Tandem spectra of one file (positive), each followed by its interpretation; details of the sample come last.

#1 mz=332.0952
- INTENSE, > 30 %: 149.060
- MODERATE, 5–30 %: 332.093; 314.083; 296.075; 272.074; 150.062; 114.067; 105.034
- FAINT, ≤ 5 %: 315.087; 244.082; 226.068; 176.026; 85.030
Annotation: [M+Na]+ of C11H19NO9; best candidate, uncertain: N-acetylneuraminate, CC(=O)NC1C(O)CC(O)(C(=O)O)OC1C(O)C(O)CO. A better scan would help confirm this. Estimated probability 0.52. Retention time: 0.3 min.
Structure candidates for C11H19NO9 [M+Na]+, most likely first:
  N-acetylneuraminate, CC(=O)NC1C(O)CC(O)(C(=O)O)OC1C(O)C(O)CO 0.52
  CC(=O)NC1C(O)CC2(OC1C(O)C(O)CO)OC2(O)O 0.03
  CC(=O)NC(C(O)C(O)CO)C1OC(O)(C(=O)O)CC1O 0.03
  other 0.42
Peaks:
  105.034 C7H5O+
  149.060 C9H9O2+
  226.068 C8H13NNaO5+
  272.074 C9H15NNaO7+ (loss of C2H4O2)
  314.083 C11H17NNaO8+ (loss of H2O)
  332.093 precursor

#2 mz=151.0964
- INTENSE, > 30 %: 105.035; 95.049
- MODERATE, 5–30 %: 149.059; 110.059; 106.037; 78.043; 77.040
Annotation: The ion is C6H15O4+. Much of the strong signal is not assigned to this ion. Retention time: 0.4 min.

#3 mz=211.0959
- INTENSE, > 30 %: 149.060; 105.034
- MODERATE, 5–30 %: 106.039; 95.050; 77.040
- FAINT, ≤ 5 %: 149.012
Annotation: [M+H]+ of C11H14O4, probably 2-(2-Hydroxyethoxy)ethyl benzoate, O=C(OCCOCCO)c1ccccc1. Estimated probability 0.74. Retention time: 1.2 min.
Structure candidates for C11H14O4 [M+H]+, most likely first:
  2-(2-Hydroxyethoxy)ethyl benzoate, O=C(OCCOCCO)c1ccccc1 0.74
  other 0.26
Peaks:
  77.040 C6H5+ phenyl
  95.050 C6H7O+
  105.034 C7H5O+ benzoyl
  149.060 C9H9O2+ (loss of C2H6O2)

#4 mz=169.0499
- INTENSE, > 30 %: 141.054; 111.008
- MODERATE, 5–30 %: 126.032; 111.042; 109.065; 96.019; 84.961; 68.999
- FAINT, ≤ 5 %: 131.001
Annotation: [M+H]+ of C8H8O4; best candidate, uncertain: 2,6-Dimethoxyquinone, COC1=CC(=O)C=C(OC)C1=O. Estimated probability 0.60. Retention time: 1.7 min.
Structure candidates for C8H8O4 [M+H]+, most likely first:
  2,6-Dimethoxyquinone, COC1=CC(=O)C=C(OC)C1=O 0.60
  2,5-Dimethoxy-1,4-benzoquinone, COC1=CC(=O)C(OC)=CC1=O 0.14
  4,5-dimethoxycyclohexa-3,5-diene-1,2-dione, COC1=CC(=O)C(=O)C=C1OC 0.05
  3,5-dimethoxycyclohexa-3,5-diene-1,2-dione, COC1=CC(=O)C(=O)C(OC)=C1 0.04
  other 0.17
Peaks:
  68.999 C3HO2+
  111.008 C5H3O3+ (loss of C3H6O)
  141.054 C7H9O3+ (loss of CO)

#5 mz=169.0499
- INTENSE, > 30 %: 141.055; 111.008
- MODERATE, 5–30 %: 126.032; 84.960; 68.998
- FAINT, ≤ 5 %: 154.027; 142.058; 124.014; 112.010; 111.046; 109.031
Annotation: [M+H]+ of C8H8O4; best candidate, uncertain: 2,6-Dimethoxyquinone, COC1=CC(=O)C=C(OC)C1=O. Estimated probability 0.60. Retention time: 1.8 min.
Structure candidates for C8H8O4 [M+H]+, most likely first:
  2,6-Dimethoxyquinone, COC1=CC(=O)C=C(OC)C1=O 0.60
  2,5-Dimethoxy-1,4-benzoquinone, COC1=CC(=O)C(OC)=CC1=O 0.14
  4,5-dimethoxycyclohexa-3,5-diene-1,2-dione, COC1=CC(=O)C(=O)C=C1OC 0.05
  3,5-dimethoxycyclohexa-3,5-diene-1,2-dione, COC1=CC(=O)C(=O)C(OC)=C1 0.04
  other 0.17
Peaks:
  68.998 C3HO2+
  111.008 C5H3O3+ (loss of C3H6O)
  141.055 C7H9O3+ (loss of CO)

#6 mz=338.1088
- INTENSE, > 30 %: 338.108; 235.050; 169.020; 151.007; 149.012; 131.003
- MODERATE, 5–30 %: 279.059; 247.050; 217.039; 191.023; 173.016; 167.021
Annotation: Tentative composition C18H18NaO5+. The selected precursor is its M+1 isotope peak. Retention time: 2.0 min.

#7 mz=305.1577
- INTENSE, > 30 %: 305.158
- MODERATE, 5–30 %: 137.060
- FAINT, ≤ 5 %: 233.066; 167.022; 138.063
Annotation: [M+Na]+ of C12H26O7, probably Hexaethylene glycol, OCCOCCOCCOCCOCCOCCO. Another ion of the same compound would help confirm this. Estimated probability 0.80. Retention time: 2.1 min.
Peaks:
  137.060 C8H9O2+
  305.158 precursor

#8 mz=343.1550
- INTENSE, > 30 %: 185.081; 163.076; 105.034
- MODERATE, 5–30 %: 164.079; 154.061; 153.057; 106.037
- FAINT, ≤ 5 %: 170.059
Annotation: Ion C20H23O5+, likely [M+H]+ of C20H22O5; structure open. Estimated probability 0.83. Retention time: 2.2 min.
Structure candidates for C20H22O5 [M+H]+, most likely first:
  Di(propylene glycol) dibenzoate, CC(COCC(C)OC(=O)c1ccccc1)OC(=O)c1ccccc1 0.30
  2-(2-benzoyloxypropoxy)propyl benzoate, CC(COC(=O)c1ccccc1)OCC(C)OC(=O)c1ccccc1 0.19
  3-(3-benzoyloxypropoxy)propyl benzoate, O=C(OCCCOCCCOC(=O)c1ccccc1)c1ccccc1 0.10
  2-(1-benzoyloxypropan-2-yloxy)propyl benzoate, CC(COC(=O)c1ccccc1)OC(C)COC(=O)c1ccccc1 0.06
  other 0.35
Peaks:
  105.034 C7H5O+
  163.076 C10H11O2+
  185.081 C9H13O4+

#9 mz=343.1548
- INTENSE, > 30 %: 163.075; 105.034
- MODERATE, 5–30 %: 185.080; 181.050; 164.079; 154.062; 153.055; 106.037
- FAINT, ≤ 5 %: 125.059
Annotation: [M+H]+ of C20H22O5; best candidate, uncertain: Di(propylene glycol) dibenzoate, CC(COCC(C)OC(=O)c1ccccc1)OC(=O)c1ccccc1. Estimated probability 0.59. Retention time: 2.3 min.
Structure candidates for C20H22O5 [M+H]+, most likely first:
  Di(propylene glycol) dibenzoate, CC(COCC(C)OC(=O)c1ccccc1)OC(=O)c1ccccc1 0.59
  2-(2-benzoyloxypropoxy)propyl benzoate, CC(COC(=O)c1ccccc1)OCC(C)OC(=O)c1ccccc1 0.11
  3-(3-benzoyloxypropoxy)propyl benzoate, O=C(OCCCOCCCOC(=O)c1ccccc1)c1ccccc1 0.10
  2-(1-benzoyloxypropan-2-yloxy)propyl benzoate, CC(COC(=O)c1ccccc1)OC(C)COC(=O)c1ccccc1 0.09
  other 0.11
Peaks:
  105.034 C7H5O+
  153.055 C8H9O3+
  163.075 C10H11O2+
  181.050 C9H9O4+
  185.080 C9H13O4+

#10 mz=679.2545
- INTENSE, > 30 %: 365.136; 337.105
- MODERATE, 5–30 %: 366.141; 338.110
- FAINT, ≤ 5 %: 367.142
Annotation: Candidate ion formulas, none certain: C40H39O10+ (score 0.15, explains 92%). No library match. Retention time: 2.4 min.

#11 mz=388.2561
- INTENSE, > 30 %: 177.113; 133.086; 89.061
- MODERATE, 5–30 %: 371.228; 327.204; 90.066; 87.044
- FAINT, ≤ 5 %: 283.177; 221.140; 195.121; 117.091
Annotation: [M+NH4]+ of C16H34O9, probably Octaethylene glycol, OCCOCCOCCOCCOCCOCCOCCOCCO. Estimated probability 0.90. Retention time: 2.8 min.
Structure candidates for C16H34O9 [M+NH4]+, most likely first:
  Octaethylene glycol, OCCOCCOCCOCCOCCOCCOCCOCCO 0.90
  other 0.10
Peaks:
  87.044 C4H7O2+
  89.061 C4H9O2+
  133.086 C6H13O3+
  177.113 C8H17O4+
  327.204 C14H31O8+ (loss of C2H7NO)
  371.228 C16H35O9+ (loss of NH3)

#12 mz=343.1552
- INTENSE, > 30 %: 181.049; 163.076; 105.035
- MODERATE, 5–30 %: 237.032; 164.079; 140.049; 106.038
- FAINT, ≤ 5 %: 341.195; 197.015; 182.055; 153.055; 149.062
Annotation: [M+H]+ of C20H22O5; best candidate, uncertain: Di(propylene glycol) dibenzoate, CC(COCC(C)OC(=O)c1ccccc1)OC(=O)c1ccccc1. Estimated probability 0.59. Retention time: 2.9 min.
Structure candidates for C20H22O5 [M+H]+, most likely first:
  Di(propylene glycol) dibenzoate, CC(COCC(C)OC(=O)c1ccccc1)OC(=O)c1ccccc1 0.59
  2-(2-benzoyloxypropoxy)propyl benzoate, CC(COC(=O)c1ccccc1)OCC(C)OC(=O)c1ccccc1 0.11
  3-(3-benzoyloxypropoxy)propyl benzoate, O=C(OCCCOCCCOC(=O)c1ccccc1)c1ccccc1 0.10
  2-(1-benzoyloxypropan-2-yloxy)propyl benzoate, CC(COC(=O)c1ccccc1)OC(C)COC(=O)c1ccccc1 0.09
  other 0.11
Peaks:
  105.035 C7H5O+
  163.076 C10H11O2+
  181.049 C9H9O4+

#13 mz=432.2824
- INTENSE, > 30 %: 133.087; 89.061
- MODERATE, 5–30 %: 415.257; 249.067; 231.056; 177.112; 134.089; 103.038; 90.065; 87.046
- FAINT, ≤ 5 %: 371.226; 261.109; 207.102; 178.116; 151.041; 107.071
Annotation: [M+NH4]+ of C18H38O10, probably Nonaethylene glycol, OCCOCCOCCOCCOCCOCCOCCOCCOCCO. Estimated probability 0.85. Retention time: 3.0 min.
Structure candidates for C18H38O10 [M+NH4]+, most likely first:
  Nonaethylene glycol, OCCOCCOCCOCCOCCOCCOCCOCCOCCO 0.85
  other 0.15
Peaks:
  89.061 C4H9O2+
  103.038 C4H7O3+
  107.071 C4H11O3+
  133.087 C6H13O3+
  177.112 C8H17O4+
  415.257 C18H39O10+ (loss of NH3)

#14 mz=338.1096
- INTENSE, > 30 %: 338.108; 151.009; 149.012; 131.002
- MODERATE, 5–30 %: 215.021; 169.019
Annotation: Tentative composition C18H18NaO5+. The selected precursor is its M+1 isotope peak. Retention time: 3.2 min.

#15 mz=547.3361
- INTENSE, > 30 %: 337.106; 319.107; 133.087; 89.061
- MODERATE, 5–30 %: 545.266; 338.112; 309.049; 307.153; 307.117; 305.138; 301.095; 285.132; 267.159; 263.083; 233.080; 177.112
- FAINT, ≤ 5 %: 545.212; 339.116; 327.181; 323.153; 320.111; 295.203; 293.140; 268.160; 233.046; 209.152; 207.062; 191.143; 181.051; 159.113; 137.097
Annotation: The ion is C24H51O13+. Much of the strong signal is not assigned to this ion. Retention time: 3.3 min.

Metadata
Organism or sample type: Homo sapiens
Mass spectrometer: maXis
Preparation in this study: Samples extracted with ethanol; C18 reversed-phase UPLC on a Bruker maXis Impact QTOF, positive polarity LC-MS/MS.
Material: feces
Clinical group: healthy late preterm infant
Method: C18 RP-UPLC maXis Impact positive mode
